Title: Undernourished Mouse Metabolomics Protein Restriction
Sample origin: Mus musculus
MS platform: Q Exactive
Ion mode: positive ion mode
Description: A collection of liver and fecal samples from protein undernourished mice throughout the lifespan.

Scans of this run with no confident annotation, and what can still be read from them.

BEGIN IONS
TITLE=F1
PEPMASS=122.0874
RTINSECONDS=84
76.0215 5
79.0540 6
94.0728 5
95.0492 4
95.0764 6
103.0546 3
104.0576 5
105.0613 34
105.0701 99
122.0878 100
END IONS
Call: Losses from the precursor: NH3 to 105.0613.

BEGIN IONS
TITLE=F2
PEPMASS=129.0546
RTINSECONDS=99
55.0180 7 C3H3O+ loss of C3H6O2
55.0544 28 C4H7+ loss of C2H2O3
67.0542 4 C5H7+ loss of CH2O3
69.0334 4
83.0490 100 C5H7O+ loss of CH2O2
84.0443 21
84.0806 8
87.0440 26 C4H7O2+ loss of C2H2O
100.0391 4
101.0426 13
101.0594 5 C5H9O2+ loss of CO
111.0440 30 C6H7O2+ loss of H2O
112.1119 6
129.0546 22 C6H9O3+ precursor
END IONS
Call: Likely formula C6H8O3 ([M+H]+, ion C6H9O3+). Estimated probability 0.74.

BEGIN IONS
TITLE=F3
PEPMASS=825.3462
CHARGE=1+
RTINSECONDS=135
60.0445 85 C2H6NO+
84.0442 40 C4H6NO+
86.0963 90 C5H12N+
87.0552 19 C3H7N2O+
102.0548 48 C4H8NO2+
106.0496 20 C3H8NO3+
129.0657 15 C5H9N2O2+
157.0608 23 C6H9N2O3+
173.1283 100 C8H17N2O2+
199.0712 16 C8H11N2O4+
201.1232 20 C9H17N2O3+
217.0809 29 C8H13N2O5+
720.3007 15 C25H48N6O18+•
825.3416 25 C31H53N8O18+ precursor
END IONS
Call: Best ion formula, uncertain: C31H53N8O18+. Estimated probability 0.65.

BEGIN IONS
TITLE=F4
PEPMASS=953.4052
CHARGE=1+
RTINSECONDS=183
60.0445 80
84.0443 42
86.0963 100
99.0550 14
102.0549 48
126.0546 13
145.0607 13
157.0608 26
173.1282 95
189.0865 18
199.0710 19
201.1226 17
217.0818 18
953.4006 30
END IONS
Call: Fragments with one fitting formula: 173.1282 C8H17N2O2+, 157.0608 C6H9N2O3+, 145.0607 C5H9N2O3+, 126.0546 C6H8NO2+, 102.0549 C4H8NO2+, 99.0550 C4H7N2O+, 86.0963 C5H12N+, 84.0443 C4H6NO+, 60.0445 C2H6NO+.

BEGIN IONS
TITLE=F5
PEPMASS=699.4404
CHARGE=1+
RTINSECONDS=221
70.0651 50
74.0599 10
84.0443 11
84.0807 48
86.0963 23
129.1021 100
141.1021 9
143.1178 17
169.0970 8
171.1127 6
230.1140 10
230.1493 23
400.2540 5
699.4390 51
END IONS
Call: Fragments with one fitting formula: 171.1127 C8H15N2O2+, 169.0970 C8H13N2O2+, 143.1178 C7H15N2O+, 141.1021 C7H13N2O+, 129.1021 C6H13N2O+, 86.0963 C5H12N+, 84.0807 C5H10N+, 84.0443 C4H6NO+, 74.0599 C3H8NO+, 70.0651 C4H8N+.

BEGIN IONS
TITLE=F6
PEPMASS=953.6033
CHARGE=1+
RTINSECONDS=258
70.0651 100 C4H8N+
84.0442 8 C4H6NO+
84.0807 24 C5H10N+
86.0963 92 C5H12N+
102.0548 9 C4H8NO2+
127.0865 14 C6H11N2O+
129.1023 11 C6H13N2O+
155.0813 38 C7H11N2O2+
199.1800 17 C11H23N2O+
227.1755 8 C12H23N2O2+
256.1277 8
284.1236 31 C12H18N3O5+
614.3487 11
953.6013 62 C45H81N10O12+ precursor
END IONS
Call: Likely formula C45H80N10O12 ([M+H]+, ion C45H81N10O12+). Estimated probability 0.88.

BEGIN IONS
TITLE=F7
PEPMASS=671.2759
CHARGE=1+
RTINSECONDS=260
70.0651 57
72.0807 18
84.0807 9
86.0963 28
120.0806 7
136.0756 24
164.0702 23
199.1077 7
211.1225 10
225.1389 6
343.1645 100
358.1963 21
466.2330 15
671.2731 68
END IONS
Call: Fragments with one fitting formula: 136.0756 C8H10NO+, 120.0806 C8H10N+, 86.0963 C5H12N+, 84.0807 C5H10N+, 72.0807 C4H10N+, 70.0651 C4H8N+. Tentative formulas, best first: C29H43N4O14+ (score 0.37, explains 100%).

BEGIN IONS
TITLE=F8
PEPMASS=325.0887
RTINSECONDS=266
55.0544 10 C4H7+
56.0497 51 C3H6N+
61.0107 28 C2H5S+
83.0854 9 C6H11+
87.0261 6 C4H7S+
102.0548 11 C4H8NO2+
104.0527 80 C4H10NS+
126.0912 10 C7H12NO+ loss of C4H9NO4S2
133.0316 50 C5H9O2S+ loss of C6H12N2O3S
136.0756 49 C8H10NO+ loss of C3H11NO4S2
150.0582 100 C5H12NO2S+ loss of C6H9NO3S
164.0704 70 C9H10NO2+ loss of C2H11NO3S2
182.0810 52 C9H12NO3+ loss of C2H9NO2S2
289.1789 3
END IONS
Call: [M+H]+ of C11H20N2O5S2; best candidate, uncertain: CSCCC(NC(=O)NC(CCSC)C(=O)O)C(=O)O. Class: Carboxylic acids and derivatives. Estimated probability 0.55.
Structure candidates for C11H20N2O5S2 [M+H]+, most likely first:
- CSCCC(NC(=O)NC(CCSC)C(=O)O)C(=O)O (0.55)
- not listed (0.45)

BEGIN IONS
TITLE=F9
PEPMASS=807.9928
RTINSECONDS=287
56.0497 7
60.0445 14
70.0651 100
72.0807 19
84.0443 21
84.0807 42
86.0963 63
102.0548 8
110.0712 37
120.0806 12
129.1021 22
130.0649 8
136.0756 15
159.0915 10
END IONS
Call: Fragments with one fitting formula: 159.0915 C10H11N2+, 136.0756 C8H10NO+, 130.0649 C9H8N+, 129.1021 C6H13N2O+, 120.0806 C8H10N+, 110.0712 C5H8N3+, 102.0548 C4H8NO2+, 86.0963 C5H12N+, 84.0807 C5H10N+, 84.0443 C4H6NO+, 72.0807 C4H10N+, 70.0651 C4H8N+, 60.0445 C2H6NO+, 56.0497 C3H6N+.

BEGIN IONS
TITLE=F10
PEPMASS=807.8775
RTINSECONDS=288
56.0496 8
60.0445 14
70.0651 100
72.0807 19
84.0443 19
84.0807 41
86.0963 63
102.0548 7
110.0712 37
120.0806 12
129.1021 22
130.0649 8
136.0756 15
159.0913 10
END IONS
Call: Fragments with one fitting formula: 159.0913 C10H11N2+, 136.0756 C8H10NO+, 130.0649 C9H8N+, 129.1021 C6H13N2O+, 120.0806 C8H10N+, 110.0712 C5H8N3+, 102.0548 C4H8NO2+, 86.0963 C5H12N+, 84.0807 C5H10N+, 84.0443 C4H6NO+, 72.0807 C4H10N+, 70.0651 C4H8N+, 60.0445 C2H6NO+, 56.0496 C3H6N+.

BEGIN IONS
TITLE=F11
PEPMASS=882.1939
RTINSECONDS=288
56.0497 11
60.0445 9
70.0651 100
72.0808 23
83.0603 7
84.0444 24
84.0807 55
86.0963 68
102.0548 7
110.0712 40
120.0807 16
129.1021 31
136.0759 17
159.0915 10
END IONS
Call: Fragments with one fitting formula: 159.0915 C10H11N2+, 136.0759 C8H10NO+, 129.1021 C6H13N2O+, 120.0807 C8H10N+, 110.0712 C5H8N3+, 102.0548 C4H8NO2+, 86.0963 C5H12N+, 84.0807 C5H10N+, 84.0444 C4H6NO+, 83.0603 C4H7N2+, 72.0808 C4H10N+, 70.0651 C4H8N+, 60.0445 C2H6NO+, 56.0497 C3H6N+.

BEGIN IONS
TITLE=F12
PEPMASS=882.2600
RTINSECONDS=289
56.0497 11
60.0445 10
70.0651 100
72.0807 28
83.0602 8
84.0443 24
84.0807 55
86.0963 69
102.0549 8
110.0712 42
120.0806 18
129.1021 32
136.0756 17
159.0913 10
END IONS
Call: Fragments with one fitting formula: 159.0913 C10H11N2+, 136.0756 C8H10NO+, 129.1021 C6H13N2O+, 120.0806 C8H10N+, 110.0712 C5H8N3+, 102.0549 C4H8NO2+, 86.0963 C5H12N+, 84.0807 C5H10N+, 84.0443 C4H6NO+, 83.0602 C4H7N2+, 72.0807 C4H10N+, 70.0651 C4H8N+, 60.0445 C2H6NO+, 56.0497 C3H6N+.

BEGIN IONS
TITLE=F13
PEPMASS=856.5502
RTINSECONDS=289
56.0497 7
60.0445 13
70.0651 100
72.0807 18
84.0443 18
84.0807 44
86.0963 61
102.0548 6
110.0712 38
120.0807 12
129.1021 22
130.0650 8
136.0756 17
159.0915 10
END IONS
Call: Fragments with one fitting formula: 159.0915 C10H11N2+, 136.0756 C8H10NO+, 130.0650 C9H8N+, 129.1021 C6H13N2O+, 120.0807 C8H10N+, 110.0712 C5H8N3+, 102.0548 C4H8NO2+, 86.0963 C5H12N+, 84.0807 C5H10N+, 84.0443 C4H6NO+, 72.0807 C4H10N+, 70.0651 C4H8N+, 60.0445 C2H6NO+, 56.0497 C3H6N+.

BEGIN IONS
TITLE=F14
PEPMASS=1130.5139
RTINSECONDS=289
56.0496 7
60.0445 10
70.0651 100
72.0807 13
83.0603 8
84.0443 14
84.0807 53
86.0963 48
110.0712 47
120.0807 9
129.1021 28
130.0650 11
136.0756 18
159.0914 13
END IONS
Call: Fragments with one fitting formula: 159.0914 C10H11N2+, 136.0756 C8H10NO+, 130.0650 C9H8N+, 129.1021 C6H13N2O+, 120.0807 C8H10N+, 110.0712 C5H8N3+, 86.0963 C5H12N+, 84.0807 C5H10N+, 84.0443 C4H6NO+, 83.0603 C4H7N2+, 72.0807 C4H10N+, 70.0651 C4H8N+, 60.0445 C2H6NO+, 56.0496 C3H6N+.

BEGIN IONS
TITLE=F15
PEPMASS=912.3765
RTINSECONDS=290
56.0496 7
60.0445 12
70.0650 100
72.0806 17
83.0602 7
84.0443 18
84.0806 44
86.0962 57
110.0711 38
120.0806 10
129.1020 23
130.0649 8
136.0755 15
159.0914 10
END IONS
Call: Fragments with one fitting formula: 159.0914 C10H11N2+, 136.0755 C8H10NO+, 130.0649 C9H8N+, 129.1020 C6H13N2O+, 120.0806 C8H10N+, 110.0711 C5H8N3+, 86.0962 C5H12N+, 84.0806 C5H10N+, 84.0443 C4H6NO+, 83.0602 C4H7N2+, 72.0806 C4H10N+, 70.0650 C4H8N+, 60.0445 C2H6NO+, 56.0496 C3H6N+.

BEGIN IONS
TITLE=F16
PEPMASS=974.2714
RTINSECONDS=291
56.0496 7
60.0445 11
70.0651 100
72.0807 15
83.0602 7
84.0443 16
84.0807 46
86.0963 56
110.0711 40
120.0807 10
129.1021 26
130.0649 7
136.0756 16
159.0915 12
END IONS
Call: Fragments with one fitting formula: 159.0915 C10H11N2+, 136.0756 C8H10NO+, 130.0649 C9H8N+, 129.1021 C6H13N2O+, 120.0807 C8H10N+, 110.0711 C5H8N3+, 86.0963 C5H12N+, 84.0807 C5H10N+, 84.0443 C4H6NO+, 83.0602 C4H7N2+, 72.0807 C4H10N+, 70.0651 C4H8N+, 60.0445 C2H6NO+, 56.0496 C3H6N+.

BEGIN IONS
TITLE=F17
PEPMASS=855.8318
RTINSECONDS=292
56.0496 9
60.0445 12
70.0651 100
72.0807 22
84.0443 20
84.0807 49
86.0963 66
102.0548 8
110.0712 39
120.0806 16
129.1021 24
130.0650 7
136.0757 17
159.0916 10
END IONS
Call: Fragments with one fitting formula: 159.0916 C10H11N2+, 136.0757 C8H10NO+, 130.0650 C9H8N+, 129.1021 C6H13N2O+, 120.0806 C8H10N+, 110.0712 C5H8N3+, 102.0548 C4H8NO2+, 86.0963 C5H12N+, 84.0807 C5H10N+, 84.0443 C4H6NO+, 72.0807 C4H10N+, 70.0651 C4H8N+, 60.0445 C2H6NO+, 56.0496 C3H6N+.

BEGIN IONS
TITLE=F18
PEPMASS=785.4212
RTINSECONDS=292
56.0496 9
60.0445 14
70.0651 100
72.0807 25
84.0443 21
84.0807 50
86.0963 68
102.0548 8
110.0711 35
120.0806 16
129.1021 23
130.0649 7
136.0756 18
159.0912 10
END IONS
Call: Fragments with one fitting formula: 159.0912 C10H11N2+, 136.0756 C8H10NO+, 130.0649 C9H8N+, 129.1021 C6H13N2O+, 120.0806 C8H10N+, 110.0711 C5H8N3+, 102.0548 C4H8NO2+, 86.0963 C5H12N+, 84.0807 C5H10N+, 84.0443 C4H6NO+, 72.0807 C4H10N+, 70.0651 C4H8N+, 60.0445 C2H6NO+, 56.0496 C3H6N+.

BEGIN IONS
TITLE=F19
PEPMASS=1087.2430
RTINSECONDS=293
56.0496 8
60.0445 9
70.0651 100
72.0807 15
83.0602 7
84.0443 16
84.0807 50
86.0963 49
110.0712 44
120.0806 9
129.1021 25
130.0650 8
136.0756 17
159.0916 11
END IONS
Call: Fragments with one fitting formula: 159.0916 C10H11N2+, 136.0756 C8H10NO+, 130.0650 C9H8N+, 129.1021 C6H13N2O+, 120.0806 C8H10N+, 110.0712 C5H8N3+, 86.0963 C5H12N+, 84.0807 C5H10N+, 84.0443 C4H6NO+, 83.0602 C4H7N2+, 72.0807 C4H10N+, 70.0651 C4H8N+, 60.0445 C2H6NO+, 56.0496 C3H6N+.

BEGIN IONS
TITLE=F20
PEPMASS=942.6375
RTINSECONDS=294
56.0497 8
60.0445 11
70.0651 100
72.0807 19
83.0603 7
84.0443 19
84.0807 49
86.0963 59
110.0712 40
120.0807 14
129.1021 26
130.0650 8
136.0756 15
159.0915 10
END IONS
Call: Fragments with one fitting formula: 159.0915 C10H11N2+, 136.0756 C8H10NO+, 130.0650 C9H8N+, 129.1021 C6H13N2O+, 120.0807 C8H10N+, 110.0712 C5H8N3+, 86.0963 C5H12N+, 84.0807 C5H10N+, 84.0443 C4H6NO+, 83.0603 C4H7N2+, 72.0807 C4H10N+, 70.0651 C4H8N+, 60.0445 C2H6NO+, 56.0497 C3H6N+.

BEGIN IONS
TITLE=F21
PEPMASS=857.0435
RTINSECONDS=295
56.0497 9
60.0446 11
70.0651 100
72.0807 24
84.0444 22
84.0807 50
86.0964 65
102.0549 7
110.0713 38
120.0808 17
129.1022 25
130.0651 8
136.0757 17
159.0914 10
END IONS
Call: Fragments with one fitting formula: 159.0914 C10H11N2+, 136.0757 C8H10NO+, 130.0651 C9H8N+, 129.1022 C6H13N2O+, 120.0808 C8H10N+, 110.0713 C5H8N3+, 102.0549 C4H8NO2+, 86.0964 C5H12N+, 84.0807 C5H10N+, 84.0444 C4H6NO+, 72.0807 C4H10N+, 70.0651 C4H8N+, 60.0446 C2H6NO+, 56.0497 C3H6N+.

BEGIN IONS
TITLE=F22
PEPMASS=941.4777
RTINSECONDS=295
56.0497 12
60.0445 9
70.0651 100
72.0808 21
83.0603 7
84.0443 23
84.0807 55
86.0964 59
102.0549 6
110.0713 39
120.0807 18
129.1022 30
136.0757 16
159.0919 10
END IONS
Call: Fragments with one fitting formula: 159.0919 C10H11N2+, 136.0757 C8H10NO+, 129.1022 C6H13N2O+, 120.0807 C8H10N+, 110.0713 C5H8N3+, 102.0549 C4H8NO2+, 86.0964 C5H12N+, 84.0807 C5H10N+, 84.0443 C4H6NO+, 83.0603 C4H7N2+, 72.0808 C4H10N+, 70.0651 C4H8N+, 60.0445 C2H6NO+, 56.0497 C3H6N+.

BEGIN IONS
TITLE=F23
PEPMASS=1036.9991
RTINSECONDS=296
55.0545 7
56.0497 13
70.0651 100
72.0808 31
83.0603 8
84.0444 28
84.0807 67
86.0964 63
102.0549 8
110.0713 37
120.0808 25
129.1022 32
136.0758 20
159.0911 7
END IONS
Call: Fragments with one fitting formula: 159.0911 C10H11N2+, 136.0758 C8H10NO+, 129.1022 C6H13N2O+, 120.0808 C8H10N+, 110.0713 C5H8N3+, 102.0549 C4H8NO2+, 86.0964 C5H12N+, 84.0807 C5H10N+, 84.0444 C4H6NO+, 83.0603 C4H7N2+, 72.0808 C4H10N+, 70.0651 C4H8N+, 56.0497 C3H6N+, 55.0545 C4H7+.

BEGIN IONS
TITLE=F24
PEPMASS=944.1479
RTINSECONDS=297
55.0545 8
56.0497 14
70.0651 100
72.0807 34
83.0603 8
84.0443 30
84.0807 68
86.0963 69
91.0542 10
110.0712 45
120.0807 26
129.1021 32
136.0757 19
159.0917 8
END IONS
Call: Fragments with one fitting formula: 159.0917 C10H11N2+, 136.0757 C8H10NO+, 129.1021 C6H13N2O+, 120.0807 C8H10N+, 110.0712 C5H8N3+, 91.0542 C7H7+, 86.0963 C5H12N+, 84.0807 C5H10N+, 84.0443 C4H6NO+, 83.0603 C4H7N2+, 72.0807 C4H10N+, 70.0651 C4H8N+, 56.0497 C3H6N+, 55.0545 C4H7+.

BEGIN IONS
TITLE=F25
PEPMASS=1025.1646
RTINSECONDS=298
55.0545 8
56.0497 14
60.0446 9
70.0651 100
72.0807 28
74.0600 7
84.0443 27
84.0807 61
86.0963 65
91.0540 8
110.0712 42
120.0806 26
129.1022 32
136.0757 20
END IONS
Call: Fragments with one fitting formula: 136.0757 C8H10NO+, 129.1022 C6H13N2O+, 120.0806 C8H10N+, 110.0712 C5H8N3+, 91.0540 C7H7+, 86.0963 C5H12N+, 84.0807 C5H10N+, 84.0443 C4H6NO+, 74.0600 C3H8NO+, 72.0807 C4H10N+, 70.0651 C4H8N+, 60.0446 C2H6NO+, 56.0497 C3H6N+, 55.0545 C4H7+.

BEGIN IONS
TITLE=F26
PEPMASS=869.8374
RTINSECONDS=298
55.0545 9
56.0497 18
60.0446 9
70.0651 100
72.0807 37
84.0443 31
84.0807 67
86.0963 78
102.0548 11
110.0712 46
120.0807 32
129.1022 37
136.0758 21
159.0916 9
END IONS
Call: Fragments with one fitting formula: 159.0916 C10H11N2+, 136.0758 C8H10NO+, 129.1022 C6H13N2O+, 120.0807 C8H10N+, 110.0712 C5H8N3+, 102.0548 C4H8NO2+, 86.0963 C5H12N+, 84.0807 C5H10N+, 84.0443 C4H6NO+, 72.0807 C4H10N+, 70.0651 C4H8N+, 60.0446 C2H6NO+, 56.0497 C3H6N+, 55.0545 C4H7+.

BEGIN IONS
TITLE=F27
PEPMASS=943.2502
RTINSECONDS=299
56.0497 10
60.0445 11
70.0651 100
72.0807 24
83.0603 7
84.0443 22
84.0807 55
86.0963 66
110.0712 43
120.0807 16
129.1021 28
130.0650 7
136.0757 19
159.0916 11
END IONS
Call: Fragments with one fitting formula: 159.0916 C10H11N2+, 136.0757 C8H10NO+, 130.0650 C9H8N+, 129.1021 C6H13N2O+, 120.0807 C8H10N+, 110.0712 C5H8N3+, 86.0963 C5H12N+, 84.0807 C5H10N+, 84.0443 C4H6NO+, 83.0603 C4H7N2+, 72.0807 C4H10N+, 70.0651 C4H8N+, 60.0445 C2H6NO+, 56.0497 C3H6N+.

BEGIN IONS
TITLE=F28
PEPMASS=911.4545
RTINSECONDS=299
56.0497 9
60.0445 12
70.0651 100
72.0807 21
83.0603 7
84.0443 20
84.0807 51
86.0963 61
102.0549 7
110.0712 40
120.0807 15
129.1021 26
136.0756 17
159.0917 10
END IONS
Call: Fragments with one fitting formula: 159.0917 C10H11N2+, 136.0756 C8H10NO+, 129.1021 C6H13N2O+, 120.0807 C8H10N+, 110.0712 C5H8N3+, 102.0549 C4H8NO2+, 86.0963 C5H12N+, 84.0807 C5H10N+, 84.0443 C4H6NO+, 83.0603 C4H7N2+, 72.0807 C4H10N+, 70.0651 C4H8N+, 60.0445 C2H6NO+, 56.0497 C3H6N+.

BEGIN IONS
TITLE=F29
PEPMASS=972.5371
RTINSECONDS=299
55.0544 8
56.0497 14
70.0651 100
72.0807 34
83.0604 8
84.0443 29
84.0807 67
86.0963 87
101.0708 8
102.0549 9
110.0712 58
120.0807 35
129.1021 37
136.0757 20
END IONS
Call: Fragments with one fitting formula: 136.0757 C8H10NO+, 129.1021 C6H13N2O+, 120.0807 C8H10N+, 110.0712 C5H8N3+, 102.0549 C4H8NO2+, 101.0708 C4H9N2O+, 86.0963 C5H12N+, 84.0807 C5H10N+, 84.0443 C4H6NO+, 83.0604 C4H7N2+, 72.0807 C4H10N+, 70.0651 C4H8N+, 56.0497 C3H6N+, 55.0544 C4H7+.
